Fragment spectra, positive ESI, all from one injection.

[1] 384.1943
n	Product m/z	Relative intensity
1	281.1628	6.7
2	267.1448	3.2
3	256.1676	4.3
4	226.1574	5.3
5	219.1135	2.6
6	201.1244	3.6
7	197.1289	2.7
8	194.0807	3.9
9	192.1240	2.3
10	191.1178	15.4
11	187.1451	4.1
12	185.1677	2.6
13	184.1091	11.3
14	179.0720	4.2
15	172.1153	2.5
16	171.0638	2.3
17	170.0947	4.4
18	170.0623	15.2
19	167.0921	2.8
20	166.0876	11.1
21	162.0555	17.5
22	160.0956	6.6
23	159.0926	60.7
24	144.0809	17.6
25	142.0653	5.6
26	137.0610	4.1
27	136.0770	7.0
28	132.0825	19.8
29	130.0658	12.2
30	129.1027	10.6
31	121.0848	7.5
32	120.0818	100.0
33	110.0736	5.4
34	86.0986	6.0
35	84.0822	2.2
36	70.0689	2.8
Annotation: By mass alone: 166.0876 C9H12NO2+, 144.0809 C10H10N+, 142.0653 C10H8N+, 130.0658 C9H8N+. Elutes at 4.0 min.

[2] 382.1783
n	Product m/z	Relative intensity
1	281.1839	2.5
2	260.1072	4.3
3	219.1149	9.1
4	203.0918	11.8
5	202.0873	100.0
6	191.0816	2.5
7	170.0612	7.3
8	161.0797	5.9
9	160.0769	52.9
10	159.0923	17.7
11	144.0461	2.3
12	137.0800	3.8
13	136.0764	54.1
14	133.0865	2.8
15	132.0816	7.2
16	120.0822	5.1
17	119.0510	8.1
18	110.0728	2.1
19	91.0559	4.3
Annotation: C21H24N3O4+; most likely C21H23N3O4 as [M+H]+. No structure assigned. Class: Carboxylic acids and derivatives. Elutes at 4.0 min.
Ranked candidates for C21H23N3O4 [M+H]+: 0.20 COC(=O)C(Cc1c[nH]c2ccccc12)NC(=O)C(N)Cc1ccc(O)cc1 (in silico); 0.80 something else

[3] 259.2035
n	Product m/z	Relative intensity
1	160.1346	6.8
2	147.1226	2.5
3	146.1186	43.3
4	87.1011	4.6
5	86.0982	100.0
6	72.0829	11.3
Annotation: By mass alone: 160.1346 C8H18NO2+, 146.1186 C7H16NO2+. Elutes at 3.9 min.

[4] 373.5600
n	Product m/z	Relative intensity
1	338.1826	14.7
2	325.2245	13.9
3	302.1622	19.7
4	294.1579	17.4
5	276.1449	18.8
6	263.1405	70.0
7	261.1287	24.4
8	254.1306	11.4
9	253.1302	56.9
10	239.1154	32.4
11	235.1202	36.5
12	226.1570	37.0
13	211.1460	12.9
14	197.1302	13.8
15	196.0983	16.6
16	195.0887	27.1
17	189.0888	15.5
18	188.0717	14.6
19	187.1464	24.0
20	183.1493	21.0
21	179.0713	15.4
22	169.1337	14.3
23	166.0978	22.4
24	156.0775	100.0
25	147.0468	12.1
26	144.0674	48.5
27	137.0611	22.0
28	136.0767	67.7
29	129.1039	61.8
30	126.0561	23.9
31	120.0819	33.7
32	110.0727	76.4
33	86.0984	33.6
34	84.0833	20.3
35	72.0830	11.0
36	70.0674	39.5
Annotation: By mass alone: 166.0978 C8H12N3O+, 137.0611 C8H9O2+, 126.0561 C6H8NO2+. Elutes at 3.8 min.

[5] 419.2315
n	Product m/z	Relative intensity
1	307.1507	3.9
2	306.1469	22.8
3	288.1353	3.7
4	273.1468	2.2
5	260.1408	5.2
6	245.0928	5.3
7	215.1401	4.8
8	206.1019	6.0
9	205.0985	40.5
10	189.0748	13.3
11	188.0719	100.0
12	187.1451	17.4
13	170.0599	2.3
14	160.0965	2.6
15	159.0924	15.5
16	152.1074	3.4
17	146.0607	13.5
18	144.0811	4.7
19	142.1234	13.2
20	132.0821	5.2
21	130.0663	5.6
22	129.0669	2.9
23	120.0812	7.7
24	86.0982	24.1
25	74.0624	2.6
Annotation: [M+H]+ of C21H30N4O5; a weak lead is CCC(C)C(N)C(=O)NC(C(=O)NC(Cc1c[nH]c2ccccc12)C(=O)O)C(C)O or something close to it. Class: Polypeptides. Elutes at 3.8 min.

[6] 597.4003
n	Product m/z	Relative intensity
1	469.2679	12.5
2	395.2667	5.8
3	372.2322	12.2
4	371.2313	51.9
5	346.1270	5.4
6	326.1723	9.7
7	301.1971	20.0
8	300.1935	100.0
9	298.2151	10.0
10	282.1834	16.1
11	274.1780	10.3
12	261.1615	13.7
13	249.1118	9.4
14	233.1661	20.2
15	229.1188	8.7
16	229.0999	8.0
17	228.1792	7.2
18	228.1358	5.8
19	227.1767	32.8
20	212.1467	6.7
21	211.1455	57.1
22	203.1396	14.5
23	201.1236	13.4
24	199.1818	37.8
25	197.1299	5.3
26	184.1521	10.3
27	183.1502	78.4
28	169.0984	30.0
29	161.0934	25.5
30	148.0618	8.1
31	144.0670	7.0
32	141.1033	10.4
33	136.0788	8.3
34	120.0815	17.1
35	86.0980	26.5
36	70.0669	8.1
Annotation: By mass alone: 144.0670 C6H10NO3+, 141.1033 C7H13N2O+. Elutes at 3.9 min.

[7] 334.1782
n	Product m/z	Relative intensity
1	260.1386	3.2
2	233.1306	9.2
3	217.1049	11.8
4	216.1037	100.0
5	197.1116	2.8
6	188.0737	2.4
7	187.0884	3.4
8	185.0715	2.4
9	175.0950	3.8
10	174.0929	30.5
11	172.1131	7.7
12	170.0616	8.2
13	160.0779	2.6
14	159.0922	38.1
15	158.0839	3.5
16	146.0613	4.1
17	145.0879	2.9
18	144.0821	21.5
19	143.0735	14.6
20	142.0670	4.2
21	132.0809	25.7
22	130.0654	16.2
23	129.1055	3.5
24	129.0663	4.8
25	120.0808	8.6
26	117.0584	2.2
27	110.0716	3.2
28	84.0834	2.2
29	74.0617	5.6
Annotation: Tentative composition C17H24N3O4+. This spectrum alone may not be enough to confirm it. Elutes at 4.0 min.
Ranked candidates for C17H23N3O4 [M+H]+: 0.21 Pro-Phe-Ala, CC(NC(=O)C(Cc1ccccc1)NC(=O)C1CCCN1)C(=O)O; 0.79 something else

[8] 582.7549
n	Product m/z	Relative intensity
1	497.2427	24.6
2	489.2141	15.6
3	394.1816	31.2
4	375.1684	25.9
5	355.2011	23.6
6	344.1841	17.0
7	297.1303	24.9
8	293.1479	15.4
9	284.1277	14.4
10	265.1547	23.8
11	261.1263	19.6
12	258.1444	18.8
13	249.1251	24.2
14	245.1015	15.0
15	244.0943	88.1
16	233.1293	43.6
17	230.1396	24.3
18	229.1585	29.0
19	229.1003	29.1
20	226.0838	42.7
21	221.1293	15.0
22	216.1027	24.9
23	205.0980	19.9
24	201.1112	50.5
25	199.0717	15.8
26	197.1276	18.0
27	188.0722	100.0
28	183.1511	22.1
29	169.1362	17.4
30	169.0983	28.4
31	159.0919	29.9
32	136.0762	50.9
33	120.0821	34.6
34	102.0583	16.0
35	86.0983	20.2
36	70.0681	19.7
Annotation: By mass alone: 159.0919 C10H11N2+. Possible markers: 159.0919 (tryptophan immonium). Elutes at 3.8 min.

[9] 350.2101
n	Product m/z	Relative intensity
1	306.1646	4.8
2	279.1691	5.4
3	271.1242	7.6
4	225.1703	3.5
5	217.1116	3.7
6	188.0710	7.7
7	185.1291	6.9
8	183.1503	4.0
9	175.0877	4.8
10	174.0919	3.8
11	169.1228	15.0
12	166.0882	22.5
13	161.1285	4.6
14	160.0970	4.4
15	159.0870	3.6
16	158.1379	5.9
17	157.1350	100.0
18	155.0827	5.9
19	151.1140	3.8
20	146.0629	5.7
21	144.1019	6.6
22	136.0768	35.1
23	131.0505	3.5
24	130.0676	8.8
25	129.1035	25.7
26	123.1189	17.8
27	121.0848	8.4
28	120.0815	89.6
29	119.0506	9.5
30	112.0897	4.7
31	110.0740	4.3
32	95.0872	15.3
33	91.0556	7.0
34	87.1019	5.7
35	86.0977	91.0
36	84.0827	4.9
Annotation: C18H28N3O4+; most likely C18H27N3O4 as [M+H]+. No structure assigned. A better scan would help confirm this. Elutes at 3.8 min.

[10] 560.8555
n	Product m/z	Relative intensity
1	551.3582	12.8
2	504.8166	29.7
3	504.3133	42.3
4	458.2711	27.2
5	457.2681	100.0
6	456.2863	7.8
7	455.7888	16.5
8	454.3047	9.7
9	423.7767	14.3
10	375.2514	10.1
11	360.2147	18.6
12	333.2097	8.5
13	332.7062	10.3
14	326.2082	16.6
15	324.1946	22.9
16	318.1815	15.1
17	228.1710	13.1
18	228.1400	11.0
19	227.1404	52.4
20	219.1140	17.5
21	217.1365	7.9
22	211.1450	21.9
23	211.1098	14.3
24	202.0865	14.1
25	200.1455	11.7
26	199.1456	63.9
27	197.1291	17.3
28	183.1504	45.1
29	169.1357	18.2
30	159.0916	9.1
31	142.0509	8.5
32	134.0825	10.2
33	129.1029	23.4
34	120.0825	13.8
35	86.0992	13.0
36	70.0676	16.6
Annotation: By mass alone: 159.0916 C10H11N2+, 142.0509 C6H8NO3+, 134.0825 C5H12NO3+. Elutes at 4.0 min.

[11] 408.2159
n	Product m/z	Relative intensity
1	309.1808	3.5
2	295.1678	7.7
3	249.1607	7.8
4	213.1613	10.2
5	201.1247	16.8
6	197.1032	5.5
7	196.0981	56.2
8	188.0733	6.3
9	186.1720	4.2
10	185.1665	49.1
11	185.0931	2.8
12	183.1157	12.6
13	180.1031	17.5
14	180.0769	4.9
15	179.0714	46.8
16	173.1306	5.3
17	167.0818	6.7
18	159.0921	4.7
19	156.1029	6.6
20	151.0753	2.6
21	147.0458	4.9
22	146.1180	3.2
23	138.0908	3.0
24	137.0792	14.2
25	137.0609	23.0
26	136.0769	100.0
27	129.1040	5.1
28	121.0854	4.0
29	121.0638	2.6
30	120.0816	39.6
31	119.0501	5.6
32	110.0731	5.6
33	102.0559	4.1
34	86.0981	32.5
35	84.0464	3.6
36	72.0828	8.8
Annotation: Tentative composition C20H30N3O6+. A better scan would help confirm this. Elutes at 3.9 min.

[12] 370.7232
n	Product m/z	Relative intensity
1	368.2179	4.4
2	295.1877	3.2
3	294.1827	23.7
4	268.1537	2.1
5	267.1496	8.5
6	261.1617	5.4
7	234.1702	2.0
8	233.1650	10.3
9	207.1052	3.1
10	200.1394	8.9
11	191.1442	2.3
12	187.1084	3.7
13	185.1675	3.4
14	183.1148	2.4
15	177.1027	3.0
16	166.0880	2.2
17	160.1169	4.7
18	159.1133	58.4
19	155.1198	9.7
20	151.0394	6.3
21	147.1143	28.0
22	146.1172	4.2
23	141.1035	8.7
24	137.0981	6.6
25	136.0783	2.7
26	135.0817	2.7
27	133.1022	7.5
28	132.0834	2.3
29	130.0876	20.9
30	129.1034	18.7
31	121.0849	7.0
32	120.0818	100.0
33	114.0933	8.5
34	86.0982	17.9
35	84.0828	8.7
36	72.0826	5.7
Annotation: By mass alone: 141.1035 C7H13N2O+, 133.1022 C10H13+, 130.0876 C6H12NO2+. Elutes at 4.0 min.

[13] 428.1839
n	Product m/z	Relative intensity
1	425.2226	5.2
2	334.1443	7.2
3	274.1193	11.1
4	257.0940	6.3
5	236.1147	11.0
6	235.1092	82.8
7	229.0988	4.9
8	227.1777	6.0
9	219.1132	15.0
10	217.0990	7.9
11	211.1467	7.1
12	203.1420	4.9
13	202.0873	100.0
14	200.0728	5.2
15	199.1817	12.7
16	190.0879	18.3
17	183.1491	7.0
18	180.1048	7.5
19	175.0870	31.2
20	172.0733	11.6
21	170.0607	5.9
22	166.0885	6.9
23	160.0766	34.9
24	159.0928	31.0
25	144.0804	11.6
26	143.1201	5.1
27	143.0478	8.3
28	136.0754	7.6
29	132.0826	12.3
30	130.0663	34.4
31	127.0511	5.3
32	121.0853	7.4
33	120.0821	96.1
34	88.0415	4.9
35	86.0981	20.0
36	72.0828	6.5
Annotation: C22H26N3O6+; most likely C22H25N3O6 as [M+H]+. No structure assigned. Elutes at 4.0 min.
Ranked candidates for C22H25N3O6 [M+H]+: 0.38 Asp-Phe-Phe, NC(CC(=O)O)C(=O)NC(Cc1ccccc1)C(=O)NC(Cc1ccccc1)C(=O)O; 0.18 NC(CC(=O)NC(Cc1ccccc1)C(=O)NC(Cc1ccccc1)C(=O)O)C(=O)O; 0.04 Phe-Asp-Phe, NC(Cc1ccccc1)C(=O)NC(CC(=O)O)C(=O)NC(Cc1ccccc1)C(=O)O; 0.40 something else

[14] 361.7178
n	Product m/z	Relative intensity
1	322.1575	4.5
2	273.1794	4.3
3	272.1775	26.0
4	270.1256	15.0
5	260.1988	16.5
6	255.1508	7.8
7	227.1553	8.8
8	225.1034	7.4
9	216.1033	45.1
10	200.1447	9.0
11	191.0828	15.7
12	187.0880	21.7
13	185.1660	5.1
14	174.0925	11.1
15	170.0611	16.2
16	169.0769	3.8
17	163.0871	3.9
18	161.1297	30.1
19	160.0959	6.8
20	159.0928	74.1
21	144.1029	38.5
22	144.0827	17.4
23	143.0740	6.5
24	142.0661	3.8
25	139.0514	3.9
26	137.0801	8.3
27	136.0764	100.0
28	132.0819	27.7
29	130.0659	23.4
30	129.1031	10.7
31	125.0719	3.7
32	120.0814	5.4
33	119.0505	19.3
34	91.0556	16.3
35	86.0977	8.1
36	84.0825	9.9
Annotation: By mass alone: 144.1029 C7H14NO2+, 132.0819 C9H10N+, 130.0659 C9H8N+, 86.0977 C5H12N+. Possible markers: 130.0659 (indole methylene). Elutes at 4.0 min.

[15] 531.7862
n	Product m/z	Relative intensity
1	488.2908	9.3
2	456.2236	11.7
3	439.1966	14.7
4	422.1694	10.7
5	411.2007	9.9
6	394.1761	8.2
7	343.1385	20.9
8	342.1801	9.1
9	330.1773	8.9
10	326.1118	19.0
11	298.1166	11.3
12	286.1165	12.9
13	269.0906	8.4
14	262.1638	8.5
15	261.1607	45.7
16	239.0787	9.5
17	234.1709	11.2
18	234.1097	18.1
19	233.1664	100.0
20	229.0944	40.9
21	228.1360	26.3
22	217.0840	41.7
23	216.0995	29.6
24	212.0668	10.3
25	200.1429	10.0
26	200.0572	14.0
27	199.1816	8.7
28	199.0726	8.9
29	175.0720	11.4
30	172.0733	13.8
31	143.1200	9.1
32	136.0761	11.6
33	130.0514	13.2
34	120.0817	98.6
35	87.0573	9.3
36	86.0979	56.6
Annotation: Unassigned. Elutes at 4.0 min.

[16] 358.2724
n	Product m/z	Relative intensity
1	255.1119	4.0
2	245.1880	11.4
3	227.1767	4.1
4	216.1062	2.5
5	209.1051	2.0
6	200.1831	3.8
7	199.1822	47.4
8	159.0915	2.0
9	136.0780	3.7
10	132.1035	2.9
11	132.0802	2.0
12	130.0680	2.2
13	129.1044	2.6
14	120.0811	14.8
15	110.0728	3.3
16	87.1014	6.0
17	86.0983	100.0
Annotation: The ion is C18H36N3O4+. A better scan would help confirm this. Some main peaks are unassigned, so the spectrum may be mixed. Elutes at 3.9 min.

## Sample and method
Source given for the study: food metagenome
MS platform: maXis
Food category: food_source_plant
Extract: ethanol-water (19:1)
Material: Kiwi_fruit_raw
Setting: solid material, frozen
Method: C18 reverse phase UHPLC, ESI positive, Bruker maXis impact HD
Project: GFOP - Food - Beverage - Data set 1
Tags: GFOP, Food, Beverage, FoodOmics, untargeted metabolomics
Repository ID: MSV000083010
